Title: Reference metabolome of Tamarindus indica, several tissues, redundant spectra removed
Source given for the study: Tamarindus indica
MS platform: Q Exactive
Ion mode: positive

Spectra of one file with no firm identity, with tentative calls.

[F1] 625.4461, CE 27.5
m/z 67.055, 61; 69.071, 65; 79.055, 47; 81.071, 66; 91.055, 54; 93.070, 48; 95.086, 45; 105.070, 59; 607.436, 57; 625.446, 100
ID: Ion formula probably C39H61O6+. Estimated probability 0.81.
Peak assignments: 625.446 = C39H61O6+ (precursor); 607.436 = C39H59O5+; 105.070 = C8H9+; 95.086 = C7H11+; 93.070 = C7H9+; 91.055 = C7H7+; 81.071 = C6H9+; 79.055 = C6H7+; 69.071 = C5H9+; 67.055 = C5H7+

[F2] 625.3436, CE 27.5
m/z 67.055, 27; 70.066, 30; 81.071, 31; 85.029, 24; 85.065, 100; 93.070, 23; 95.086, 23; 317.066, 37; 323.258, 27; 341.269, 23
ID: Small ions: 95.086 C7H11+, 93.070 C7H9+.

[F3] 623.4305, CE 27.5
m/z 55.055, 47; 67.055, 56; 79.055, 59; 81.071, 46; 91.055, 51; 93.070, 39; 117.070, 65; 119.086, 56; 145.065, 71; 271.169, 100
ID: Ion formula probably C39H59O6+. Estimated probability 0.76.
Peak assignments: 271.169 = C18H23O2+; 145.065 = C10H9O+; 119.086 = C9H11+; 117.070 = C9H9+; 93.070 = C7H9+; 91.055 = C7H7+; 81.071 = C6H9+; 79.055 = C6H7+; 67.055 = C5H7+; 55.055 = C4H7+

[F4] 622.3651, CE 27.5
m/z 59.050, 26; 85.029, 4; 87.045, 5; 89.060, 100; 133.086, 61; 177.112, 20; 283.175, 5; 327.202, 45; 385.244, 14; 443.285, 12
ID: Ion formula probably C26H56NO15+. Estimated probability 0.84.
Peak assignments: 443.285 = C20H43O10+; 385.244 = C17H37O9+; 327.202 = C14H31O8+; 283.175 = C12H27O7+; 177.112 = C8H17O4+; 133.086 = C6H13O3+; 89.060 = C4H9O2+; 87.045 = C4H7O2+; 85.029 = C4H5O2+; 59.050 = C3H7O+
Ranked candidates for C26H52O15 [M+NH4]+: CC1OC(OCCOCCOCCOCCOCCOCCOCCOCCOCCOCCO)C(O)C(O)C1O (in silico): 0.10; OCCOCCOCCOCCOCCOCCOCCOCCOCCOCCOC1CC(O)C(O)C(CO)O1 (in silico): 0.03; not listed: 0.87

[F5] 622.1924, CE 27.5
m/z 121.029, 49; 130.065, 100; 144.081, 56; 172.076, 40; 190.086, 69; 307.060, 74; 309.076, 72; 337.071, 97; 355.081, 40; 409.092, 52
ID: Small ions: 172.076 C11H10NO+, 144.081 C10H10N+, 130.065 C9H8N+. Often a marker: 130.065 (indole methylene); isomers are possible. Ranked ion formulas (unconfirmed): C32H32NO12+ 0.49.

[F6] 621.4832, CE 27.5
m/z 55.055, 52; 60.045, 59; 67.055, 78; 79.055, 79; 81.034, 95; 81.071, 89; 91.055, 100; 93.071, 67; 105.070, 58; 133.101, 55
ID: Small ions: 133.101 C10H13+, 105.070 C8H9+.

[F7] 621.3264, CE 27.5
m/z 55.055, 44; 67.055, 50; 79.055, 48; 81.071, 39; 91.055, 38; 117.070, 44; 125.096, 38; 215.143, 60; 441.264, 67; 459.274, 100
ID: Ion formula probably C33H49O11+. Estimated probability 0.77.
Peak assignments: 459.274 = C27H39O6+; 441.264 = C27H37O5+; 215.143 = C15H19O+; 125.096 = C8H13O+; 117.070 = C9H9+; 91.055 = C7H7+; 81.071 = C6H9+; 79.055 = C6H7+; 67.055 = C5H7+; 55.055 = C4H7+

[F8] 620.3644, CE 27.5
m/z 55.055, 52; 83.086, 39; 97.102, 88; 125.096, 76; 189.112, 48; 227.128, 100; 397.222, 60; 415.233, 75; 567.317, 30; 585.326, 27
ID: Ion formula probably C30H54NO12+.
Peak assignments: 585.326 = C30H49O11+; 567.317 = C30H47O10+; 415.233 = C21H35O8+; 397.222 = C21H33O7+; 227.128 = C12H19O4+; 189.112 = C9H17O4+; 125.096 = C8H13O+; 97.102 = C7H13+; 83.086 = C6H11+; 55.055 = C4H7+

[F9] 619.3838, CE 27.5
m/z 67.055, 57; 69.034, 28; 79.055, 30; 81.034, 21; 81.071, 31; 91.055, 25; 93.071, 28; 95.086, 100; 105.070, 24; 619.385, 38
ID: Ion C33H56NaO9+, likely [M+Na]+ of C33H56O9; structure open. Estimated probability 0.74.
Peak assignments: 619.385 = C33H56NaO9+ (precursor); 105.070 = C8H9+; 95.086 = C7H11+; 93.071 = C7H9+; 91.055 = C7H7+; 81.071 = C6H9+; 81.034 = C5H5O+; 79.055 = C6H7+; 69.034 = C4H5O+; 67.055 = C5H7+

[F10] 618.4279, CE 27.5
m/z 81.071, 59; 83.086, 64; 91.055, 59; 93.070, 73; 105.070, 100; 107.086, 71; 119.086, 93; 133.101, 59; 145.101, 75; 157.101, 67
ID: Small ions: 157.101 C12H13+, 145.101 C11H13+, 133.101 C10H13+, 119.086 C9H11+, 107.086 C8H11+, 105.070 C8H9+, 93.070 C7H9+, 91.055 C7H7+. Often a marker: 91.055 (benzyl or tropylium); isomers are possible. Ranked ion formulas (unconfirmed): C36H61NO5P+ 0.08.

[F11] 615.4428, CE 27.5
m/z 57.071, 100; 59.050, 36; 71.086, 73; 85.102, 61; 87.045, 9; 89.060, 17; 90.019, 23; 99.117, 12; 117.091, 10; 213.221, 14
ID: Small ions: 117.091 C6H13O2+, 99.117 C7H15+, 89.060 C4H9O2+. Often a marker: 89.060 (polyethylene glycol unit); isomers are possible.

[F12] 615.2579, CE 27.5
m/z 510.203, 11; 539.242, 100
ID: Ranked ion formulas (unconfirmed): C36H39O9+ 0.17.

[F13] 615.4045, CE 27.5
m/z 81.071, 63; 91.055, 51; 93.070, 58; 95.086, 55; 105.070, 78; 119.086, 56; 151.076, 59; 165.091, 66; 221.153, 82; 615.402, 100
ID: Ranked ion formulas (unconfirmed): C40H55O5+ 0.72. Top candidate: [M+H]+ of C40H54O5. If C40H55O5+: fragment formulas: 221.153 C14H21O2+, 165.091 C10H13O2+, 151.076 C9H11O2+, 119.086 C9H11+, 105.070 C8H9+, 95.086 C7H11+, 93.070 C7H9+, 91.055 C7H7+, 81.071 C6H9+. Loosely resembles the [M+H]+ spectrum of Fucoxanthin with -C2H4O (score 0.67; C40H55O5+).

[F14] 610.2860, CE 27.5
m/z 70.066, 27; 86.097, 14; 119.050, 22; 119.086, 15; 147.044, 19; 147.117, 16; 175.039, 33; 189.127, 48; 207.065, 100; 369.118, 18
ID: Ranked ion formulas (unconfirmed): C30H44NO12+ 0.60. If C30H44NO12+: fragment formulas: 369.118 C17H21O9+, 207.065 C11H11O4+, 189.127 C13H17O+, 175.039 C10H7O3+, 147.117 C11H15+, 147.044 C9H7O2+, 119.086 C9H11+, 119.050 C8H7O+.

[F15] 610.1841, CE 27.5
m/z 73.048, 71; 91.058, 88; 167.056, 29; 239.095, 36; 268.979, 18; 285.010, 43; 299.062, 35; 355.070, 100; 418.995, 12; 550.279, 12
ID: Likely siloxane background ion. Estimated probability 0.95.

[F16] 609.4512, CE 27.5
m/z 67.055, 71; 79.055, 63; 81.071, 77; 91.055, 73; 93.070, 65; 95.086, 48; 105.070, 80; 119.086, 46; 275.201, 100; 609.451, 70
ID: Ion formula probably C39H61O5+.
Peak assignments: 609.451 = C39H61O5+ (precursor); 275.201 = C18H27O2+; 119.086 = C9H11+; 105.070 = C8H9+; 95.086 = C7H11+; 93.070 = C7H9+; 91.055 = C7H7+; 81.071 = C6H9+; 79.055 = C6H7+; 67.055 = C5H7+

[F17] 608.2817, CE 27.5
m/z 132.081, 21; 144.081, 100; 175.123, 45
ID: Small ions: 144.081 C10H10N+, 132.081 C9H10N+. Ranked ion formulas (unconfirmed): C29H42N3O11+ 0.17.

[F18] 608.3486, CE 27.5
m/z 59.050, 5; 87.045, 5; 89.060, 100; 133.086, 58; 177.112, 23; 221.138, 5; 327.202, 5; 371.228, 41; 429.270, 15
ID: Ion C25H54NO15+, likely [M+NH4]+ of C25H50O15; structure open. Estimated probability 0.90.
Peak assignments: 429.270 = C19H41O10+; 371.228 = C16H35O9+; 327.202 = C14H31O8+; 221.138 = C10H21O5+; 177.112 = C8H17O4+; 133.086 = C6H13O3+; 89.060 = C4H9O2+; 87.045 = C4H7O2+; 59.050 = C3H7O+
Ranked candidates for C25H50O15 [M+NH4]+: OCCOCCOCCOCCOCCOCCOCCOCCOCCOCCOC1OCC(O)C(O)C1O (in silico): 0.13; OCCOCCOCCOCCOCCOCCOCCOCCOCCOCCOC1OC(CO)C(O)C1O (in silico): 0.06; O=C(O)OCCOCCOCCOCCOCCOCCOCCOCCOCCOCCOCCOCCO: 0.04; not listed: 0.77

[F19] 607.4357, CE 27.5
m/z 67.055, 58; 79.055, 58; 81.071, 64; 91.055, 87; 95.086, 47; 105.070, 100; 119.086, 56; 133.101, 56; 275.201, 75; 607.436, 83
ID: Small ions: 133.101 C10H13+, 119.086 C9H11+, 105.070 C8H9+, 95.086 C7H11+.

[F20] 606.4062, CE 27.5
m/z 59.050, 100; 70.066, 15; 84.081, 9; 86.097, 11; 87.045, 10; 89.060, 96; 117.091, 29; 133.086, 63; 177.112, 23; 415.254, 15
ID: Ion C27H60NO13+, likely [M+NH4]+ of C27H56O13; structure open. Estimated probability 0.79.
Peak assignments: 415.254 = C18H39O10+; 177.112 = C8H17O4+; 133.086 = C6H13O3+; 117.091 = C6H13O2+; 89.060 = C4H9O2+; 87.045 = C4H7O2+; 59.050 = C3H7O+
Ranked candidates for C27H56O13 [M+NH4]+: CCOCCOCCOCCOCCOCCOCCOCCOCCOCCOCCOCCOCCOC: 0.07; CCCOCCOCCOCCOCCOCCOCCOCCOCCOCCOCCOCCOCCO: 0.05; not listed: 0.88

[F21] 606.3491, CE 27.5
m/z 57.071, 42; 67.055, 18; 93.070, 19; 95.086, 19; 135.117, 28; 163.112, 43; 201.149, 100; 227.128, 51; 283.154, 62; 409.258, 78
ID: Ranked ion formulas (unconfirmed): C29H52NO12+ 0.52. If C29H52NO12+: peaks explained: 409.258 C23H37O6+, 283.154 C15H23O5+, 227.128 C12H19O4+, 201.149 C11H21O3+, 163.112 C11H15O+, 135.117 C10H15+, 95.086 C7H11+, 93.070 C7H9+, 67.055 C5H7+, 57.071 C4H9+.

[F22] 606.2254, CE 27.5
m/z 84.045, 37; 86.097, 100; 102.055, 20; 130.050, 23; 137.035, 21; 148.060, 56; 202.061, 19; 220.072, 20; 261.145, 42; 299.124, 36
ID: Small ions: 148.060 C5H10NO4+, 130.050 C5H8NO3+, 102.055 C4H8NO2+.

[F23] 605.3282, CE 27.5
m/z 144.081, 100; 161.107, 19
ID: Ranked ion formulas (unconfirmed): C28H49N2O12+ 0.60. If C28H49N2O12+: fragments: 161.107 C10H13N2+, 144.081 C10H10N+.

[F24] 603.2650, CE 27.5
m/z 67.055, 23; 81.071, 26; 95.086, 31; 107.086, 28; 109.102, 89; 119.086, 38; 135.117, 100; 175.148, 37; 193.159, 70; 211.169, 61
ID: Small ions: 135.117 C10H15+, 119.086 C9H11+, 109.102 C8H13+, 107.086 C8H11+, 95.086 C7H11+.

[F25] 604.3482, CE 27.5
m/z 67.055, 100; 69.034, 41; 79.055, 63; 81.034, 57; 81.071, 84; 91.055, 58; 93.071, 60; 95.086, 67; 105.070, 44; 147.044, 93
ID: Ion C33H50NO9+, likely [M+NH4]+ of C33H46O9; structure open. Estimated probability 0.90.
Peak assignments: 147.044 = C9H7O2+; 105.070 = C8H9+; 95.086 = C7H11+; 93.071 = C7H9+; 91.055 = C7H7+; 81.071 = C6H9+; 81.034 = C5H5O+; 79.055 = C6H7+; 69.034 = C4H5O+; 67.055 = C5H7+

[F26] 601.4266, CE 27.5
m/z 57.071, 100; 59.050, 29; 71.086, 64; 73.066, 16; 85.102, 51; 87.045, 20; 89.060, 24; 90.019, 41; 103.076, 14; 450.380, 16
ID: Small ions: 103.076 C5H11O2+, 87.045 C4H7O2+.

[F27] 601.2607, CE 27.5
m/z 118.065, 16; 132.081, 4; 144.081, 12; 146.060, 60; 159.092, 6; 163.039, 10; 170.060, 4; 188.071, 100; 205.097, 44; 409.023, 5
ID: Small ions: 159.092 C10H11N2+, 144.081 C10H10N+, 118.065 C8H8N+. Ranked ion formulas (unconfirmed): C27H41N2O13+ 0.28.

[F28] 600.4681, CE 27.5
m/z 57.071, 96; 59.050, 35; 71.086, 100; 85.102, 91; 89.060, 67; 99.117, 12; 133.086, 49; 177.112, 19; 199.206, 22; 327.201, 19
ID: [M+NH4]+ of C30H62O10; a weak lead is CCCCCCCCCCOCC(C)OCC(C)OCCOCCOCCOCCOCCOCCOCCO or something close to it. Estimated probability 0.65.
Peak assignments: 327.201 = C14H31O8+; 199.206 = C13H27O+; 177.112 = C8H17O4+; 133.086 = C6H13O3+; 99.117 = C7H15+; 89.060 = C4H9O2+; 85.102 = C6H13+; 71.086 = C5H11+; 59.050 = C3H7O+; 57.071 = C4H9+
Ranked candidates for C30H62O10 [M+NH4]+: CCCCCCCCCCOCC(C)OCC(C)OCCOCCOCCOCCOCCOCCOCCO: 0.65; Polidocanol, CCCCCCCCCCCCOCCOCCOCCOCCOCCOCCOCCOCCOCCO: 0.07; not listed: 0.28

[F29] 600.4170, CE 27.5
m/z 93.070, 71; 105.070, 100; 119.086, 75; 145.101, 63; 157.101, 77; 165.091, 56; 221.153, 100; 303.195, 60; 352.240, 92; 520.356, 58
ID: Small ions: 165.091 C10H13O2+, 157.101 C12H13+, 145.101 C11H13+, 119.086 C9H11+, 105.070 C8H9+, 93.070 C7H9+. Ranked ion formulas (unconfirmed): C36H59NO4P+ 0.14.

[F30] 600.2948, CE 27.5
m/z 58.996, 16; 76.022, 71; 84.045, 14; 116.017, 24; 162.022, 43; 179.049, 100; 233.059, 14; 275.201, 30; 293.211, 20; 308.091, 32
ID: Ion formula probably C28H46N3O9S+. Estimated probability 0.86.
Peak assignments: 293.211 = C18H29O3+; 275.201 = C18H27O2+; 162.022 = C5H8NO3S+; 116.017 = C4H6NOS+; 84.045 = C4H6NO+; 76.022 = C2H6NS+; 58.996 = C2H3S+

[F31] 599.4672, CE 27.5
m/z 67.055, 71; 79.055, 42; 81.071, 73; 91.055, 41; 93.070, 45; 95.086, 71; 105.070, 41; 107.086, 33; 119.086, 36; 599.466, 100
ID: Ion formula probably C38H63O5+.
Peak assignments: 599.466 = C38H63O5+ (precursor); 119.086 = C9H11+; 107.086 = C8H11+; 105.070 = C8H9+; 95.086 = C7H11+; 93.070 = C7H9+; 91.055 = C7H7+; 81.071 = C6H9+; 79.055 = C6H7+; 67.055 = C5H7+

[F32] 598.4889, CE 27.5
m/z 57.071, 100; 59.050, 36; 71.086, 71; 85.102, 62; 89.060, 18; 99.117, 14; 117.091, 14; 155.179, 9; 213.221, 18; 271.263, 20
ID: Ion C31H68NO9+, likely [M+NH4]+ of C31H64O9; structure open. Estimated probability 0.88.
Peak assignments: 271.263 = C17H35O2+; 213.221 = C14H29O+; 155.179 = C11H23+; 117.091 = C6H13O2+; 99.117 = C7H15+; 85.102 = C6H13+; 71.086 = C5H11+; 59.050 = C3H7O+; 57.071 = C4H9+
Ranked candidates for C31H64O9 [M+NH4]+: CCCCCCCCCCOCC(C)OCC(C)OCC(C)OCC(C)OCC(C)OCCOCCOCCO (in silico): 0.13; not listed: 0.87

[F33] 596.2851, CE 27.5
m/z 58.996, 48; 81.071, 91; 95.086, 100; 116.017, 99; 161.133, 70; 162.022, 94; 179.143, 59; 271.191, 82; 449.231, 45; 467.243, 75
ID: Neutral losses: C5H7NO3 to 467.243. Small ions: 161.133 C12H17+, 95.086 C7H11+.

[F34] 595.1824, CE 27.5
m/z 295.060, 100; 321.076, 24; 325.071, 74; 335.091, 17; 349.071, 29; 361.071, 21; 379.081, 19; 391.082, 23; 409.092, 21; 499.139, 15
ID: Ranked ion formulas (unconfirmed): C31H31O12+ 0.17.
